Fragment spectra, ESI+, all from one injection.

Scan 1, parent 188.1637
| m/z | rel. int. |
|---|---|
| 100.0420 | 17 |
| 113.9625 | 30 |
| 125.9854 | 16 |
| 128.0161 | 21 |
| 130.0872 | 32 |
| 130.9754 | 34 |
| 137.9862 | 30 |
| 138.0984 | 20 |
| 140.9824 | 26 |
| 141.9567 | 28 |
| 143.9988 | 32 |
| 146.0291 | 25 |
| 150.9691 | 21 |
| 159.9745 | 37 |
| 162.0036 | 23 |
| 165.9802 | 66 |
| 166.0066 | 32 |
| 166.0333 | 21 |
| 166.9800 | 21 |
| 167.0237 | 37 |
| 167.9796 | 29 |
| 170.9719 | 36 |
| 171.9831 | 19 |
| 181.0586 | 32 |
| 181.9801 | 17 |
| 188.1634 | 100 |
Best ion formula, uncertain: C10H22NO2+. A better scan would help confirm this. Some main peaks are unassigned, so the spectrum may be mixed. Eluted at 1.3 min.

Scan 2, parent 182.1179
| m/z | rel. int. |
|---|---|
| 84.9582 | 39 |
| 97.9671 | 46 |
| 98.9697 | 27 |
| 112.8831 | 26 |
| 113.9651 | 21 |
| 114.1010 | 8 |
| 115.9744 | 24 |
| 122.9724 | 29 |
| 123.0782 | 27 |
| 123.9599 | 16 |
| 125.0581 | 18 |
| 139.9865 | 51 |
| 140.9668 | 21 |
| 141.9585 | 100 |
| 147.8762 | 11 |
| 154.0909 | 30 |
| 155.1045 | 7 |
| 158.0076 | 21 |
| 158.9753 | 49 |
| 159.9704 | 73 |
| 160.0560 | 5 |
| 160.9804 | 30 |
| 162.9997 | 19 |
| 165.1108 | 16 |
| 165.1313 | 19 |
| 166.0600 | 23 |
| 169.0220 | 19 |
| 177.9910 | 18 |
Best ion formula, uncertain: C10H16NO2+. Some main peaks are unassigned, so the spectrum may be mixed. Eluted at 1.6 min.

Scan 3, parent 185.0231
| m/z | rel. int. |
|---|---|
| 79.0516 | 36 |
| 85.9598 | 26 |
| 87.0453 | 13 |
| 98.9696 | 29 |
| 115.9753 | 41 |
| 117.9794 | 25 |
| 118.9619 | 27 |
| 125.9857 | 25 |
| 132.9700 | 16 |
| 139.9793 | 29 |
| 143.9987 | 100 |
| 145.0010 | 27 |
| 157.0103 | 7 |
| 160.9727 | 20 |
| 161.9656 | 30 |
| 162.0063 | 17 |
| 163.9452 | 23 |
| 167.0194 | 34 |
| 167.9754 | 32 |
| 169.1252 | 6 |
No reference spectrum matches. Formula: undetermined. Precursor loses H3PO4 to 87.0453. By mass alone: 87.0453 C4H7O2+. Eluted at 1.7 min.

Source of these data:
Species: Pan troglodytes
Mass spectrometer: maXis
Preparation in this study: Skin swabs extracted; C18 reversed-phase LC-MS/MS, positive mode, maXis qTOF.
Material: skin swab
Method: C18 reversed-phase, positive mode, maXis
Study: Skin of the Hadza - C18-LC-MS/MS Positive Polarity
